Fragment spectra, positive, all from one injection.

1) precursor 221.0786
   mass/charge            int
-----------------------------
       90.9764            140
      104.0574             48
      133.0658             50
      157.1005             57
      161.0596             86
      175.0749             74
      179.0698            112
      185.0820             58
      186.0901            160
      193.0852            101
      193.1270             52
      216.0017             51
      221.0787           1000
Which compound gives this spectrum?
Best ion formula, uncertain: C10H14NaO4+. A better scan would help confirm this. It comes off at 1.2 min.

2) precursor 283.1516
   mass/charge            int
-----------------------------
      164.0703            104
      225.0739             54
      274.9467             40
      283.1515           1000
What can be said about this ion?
Best ion formula, uncertain: C13H24NaO5+. A better scan would help confirm this. It comes off at 1.1 min.

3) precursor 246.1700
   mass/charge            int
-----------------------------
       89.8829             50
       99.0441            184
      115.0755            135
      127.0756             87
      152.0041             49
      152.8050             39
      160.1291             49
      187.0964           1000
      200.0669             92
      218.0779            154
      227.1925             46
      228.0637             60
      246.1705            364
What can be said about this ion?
Losses from the precursor: C3H9N to 187.0964. C12H24NO4+; most likely C12H24NO4 as [M]+. No structure assigned. Estimated probability 0.89. It comes off at 1.0 min.

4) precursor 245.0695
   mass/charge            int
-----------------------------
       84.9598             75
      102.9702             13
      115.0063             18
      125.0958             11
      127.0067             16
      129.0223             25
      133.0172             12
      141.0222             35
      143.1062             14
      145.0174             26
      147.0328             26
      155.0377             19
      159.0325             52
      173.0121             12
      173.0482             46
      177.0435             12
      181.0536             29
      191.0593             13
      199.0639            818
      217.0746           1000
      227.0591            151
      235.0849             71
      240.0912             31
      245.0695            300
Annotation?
Likely metal adduct ion. Estimated probability 0.85. It comes off at 0.9 min.

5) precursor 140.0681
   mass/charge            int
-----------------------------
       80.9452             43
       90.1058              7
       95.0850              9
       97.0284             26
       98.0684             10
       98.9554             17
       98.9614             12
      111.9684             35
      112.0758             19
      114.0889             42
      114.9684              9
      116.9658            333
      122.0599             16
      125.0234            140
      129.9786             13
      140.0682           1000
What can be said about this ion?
Likely inorganic or metal-containing ion. Estimated probability 0.80. It comes off at 0.9 min.

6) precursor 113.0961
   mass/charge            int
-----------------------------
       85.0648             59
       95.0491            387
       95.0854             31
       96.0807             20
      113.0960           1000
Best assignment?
Losses from the precursor: C2H4 to 85.0648. Assigned ions: 95.0854 C7H11+, 85.0648 C5H9O+. C7H13O+; most likely C7H12O as [M+H]+. No structure assigned. It comes off at 1.1 min.

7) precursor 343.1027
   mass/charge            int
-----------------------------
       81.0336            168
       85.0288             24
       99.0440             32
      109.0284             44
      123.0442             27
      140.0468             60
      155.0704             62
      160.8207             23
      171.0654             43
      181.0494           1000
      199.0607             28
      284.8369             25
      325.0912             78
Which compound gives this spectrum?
Losses from the precursor: C6H10O5 to 181.0494. [M+H-H2O]+ of C15H20O10; a weak lead is COc1cc(C(=O)OCC2OC(O)C(O)C(O)C2O)cc(OC)c1O or something close to it. Class: Tannins. Estimated probability 0.59. It comes off at 1.5 min.
Structure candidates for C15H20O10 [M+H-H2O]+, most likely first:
COc1cc(C(=O)OCC2OC(O)C(O)C(O)C2O)cc(OC)c1O 59%
Benzoic acid + 1O, 2MeO, O-Hex, COc1cc(C(=O)OC2OC(CO)C(O)C(O)C2O)cc(OC)c1O 5%
something else 36%

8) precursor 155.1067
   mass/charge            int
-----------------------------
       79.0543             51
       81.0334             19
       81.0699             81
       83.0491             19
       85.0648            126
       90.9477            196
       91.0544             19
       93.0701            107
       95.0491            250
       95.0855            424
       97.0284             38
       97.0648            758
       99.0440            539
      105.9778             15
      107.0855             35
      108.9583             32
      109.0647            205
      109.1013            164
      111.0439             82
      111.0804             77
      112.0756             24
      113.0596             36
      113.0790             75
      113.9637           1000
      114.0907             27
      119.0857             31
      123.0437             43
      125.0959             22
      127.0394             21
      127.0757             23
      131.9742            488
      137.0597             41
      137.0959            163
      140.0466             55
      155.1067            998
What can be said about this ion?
Losses from the precursor: CH2O2 to 109.1013, C2H6O to 109.0647, C4H8 to 99.0440, C2H4O2 to 95.0855. C9H15O2+; most likely C9H14O2 as [M+H]+. No structure assigned. Estimated probability 0.85. It comes off at 1.0 min.

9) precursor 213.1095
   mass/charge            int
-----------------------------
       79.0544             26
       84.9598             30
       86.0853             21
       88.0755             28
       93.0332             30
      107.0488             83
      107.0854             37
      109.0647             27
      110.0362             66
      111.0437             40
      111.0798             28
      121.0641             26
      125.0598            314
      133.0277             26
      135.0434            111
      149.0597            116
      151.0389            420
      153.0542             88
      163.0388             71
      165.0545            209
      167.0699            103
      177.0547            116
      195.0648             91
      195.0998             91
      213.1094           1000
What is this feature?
Losses from the precursor: H2O to 195.0998. Best ion formula, uncertain: C9H18NaO4+. The call may need more than this one scan. It comes off at 0.8 min.

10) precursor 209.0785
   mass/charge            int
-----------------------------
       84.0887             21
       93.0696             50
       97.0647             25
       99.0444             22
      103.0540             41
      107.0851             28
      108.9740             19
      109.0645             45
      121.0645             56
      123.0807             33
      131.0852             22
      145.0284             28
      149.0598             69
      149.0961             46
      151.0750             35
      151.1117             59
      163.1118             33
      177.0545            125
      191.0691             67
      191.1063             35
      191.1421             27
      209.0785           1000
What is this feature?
Losses from the precursor: H2O to 191.0691. Composition C9H14NaO4+; not identified further. Another ion of the same compound would help confirm this. It comes off at 0.8 min.

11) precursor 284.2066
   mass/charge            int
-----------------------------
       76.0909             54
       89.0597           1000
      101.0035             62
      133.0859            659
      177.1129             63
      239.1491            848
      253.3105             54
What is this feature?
Losses from the precursor: C2H7N to 239.1491. Fragments: 239.1491 C10H23O6+, 133.0859 C6H13O3+, 89.0597 C4H9O2+. Tentatively 3,6,9,12,15-Pentaoxaheptadecan-1-ol, CCOCCOCCOCCOCCOCCO (C12H26O6, [M+NH4]+). Class: Organooxygen compounds. Estimated probability 0.54. It comes off at 0.9 min.
Structure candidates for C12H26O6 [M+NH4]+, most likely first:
3,6,9,12,15-Pentaoxaheptadecan-1-ol, CCOCCOCCOCCOCCOCCO 54%
something else 46%

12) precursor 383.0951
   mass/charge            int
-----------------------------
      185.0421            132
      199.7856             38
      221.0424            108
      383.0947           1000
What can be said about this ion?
Losses from the precursor: C6H10O5 to 221.0424. C15H20NaO10+; most likely C15H20O10 as [M+Na]+. No structure assigned. Estimated probability 0.77. It comes off at 0.8 min.
Structure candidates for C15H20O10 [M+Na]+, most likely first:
Benzoic acid + 1O, 2MeO, O-Hex, COc1cc(C(=O)OC2OC(CO)C(O)C(O)C2O)cc(OC)c1O 9%
Glucosyringic acid, COc1cc(C(=O)O)cc(OC)c1OC1OC(CO)C(O)C(O)C1O 8%
COc1cc(C(=O)OC2OC(CO)C(O)C(O)C2O)cc(O)c1OC 8%
CCOC(=O)c1cc(O)c(O)c(OC2OC(CO)C(O)C(O)C2O)c1 (in silico) 3%
something else 72%

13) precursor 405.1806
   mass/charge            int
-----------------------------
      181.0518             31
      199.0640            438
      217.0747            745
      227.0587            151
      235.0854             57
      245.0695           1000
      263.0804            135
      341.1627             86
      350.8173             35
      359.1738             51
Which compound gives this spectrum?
Formula candidates: C16H29N4O6S+, score 0.17. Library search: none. It comes off at 0.9 min.

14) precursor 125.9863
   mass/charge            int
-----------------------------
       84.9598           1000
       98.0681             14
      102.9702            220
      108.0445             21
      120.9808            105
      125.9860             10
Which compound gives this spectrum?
Likely calcium adduct ion: CaC3H4NO2+. Estimated probability 0.65. It comes off at 1.5 min.

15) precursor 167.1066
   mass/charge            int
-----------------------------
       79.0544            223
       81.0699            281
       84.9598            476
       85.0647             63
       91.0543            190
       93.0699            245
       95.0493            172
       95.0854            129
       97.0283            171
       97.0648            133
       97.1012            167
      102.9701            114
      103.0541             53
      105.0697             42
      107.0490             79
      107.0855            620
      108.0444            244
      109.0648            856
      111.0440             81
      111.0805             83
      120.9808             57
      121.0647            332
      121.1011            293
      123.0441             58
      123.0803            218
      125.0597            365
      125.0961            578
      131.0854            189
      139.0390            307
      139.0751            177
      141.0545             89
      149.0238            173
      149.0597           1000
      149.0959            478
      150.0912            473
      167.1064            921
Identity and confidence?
Losses from the precursor: H2O to 149.0959, C2H2O to 125.0961, C3H6 to 125.0597, C2H4O2 to 107.0855. Main product ions: 109.0648 C7H9O+, 107.0855 C8H11+. C10H15O2+; most likely C10H14O2 as [M+H]+. No structure assigned. Estimated probability 0.83. It comes off at 1.1 min.

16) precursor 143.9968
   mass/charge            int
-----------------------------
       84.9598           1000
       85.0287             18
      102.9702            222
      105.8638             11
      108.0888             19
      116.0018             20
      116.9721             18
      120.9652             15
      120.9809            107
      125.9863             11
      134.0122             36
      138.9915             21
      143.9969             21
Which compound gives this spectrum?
Likely calcium adduct ion: CaC4H5N2Na+. Estimated probability 0.80. It comes off at 1.2 min.

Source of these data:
Source given for the study: Homo sapiens
Mass spectrometer: Q Exactive
Setting: house
Material: surface swab
Extract: ethanol
Dataset: Homechem LCMS data
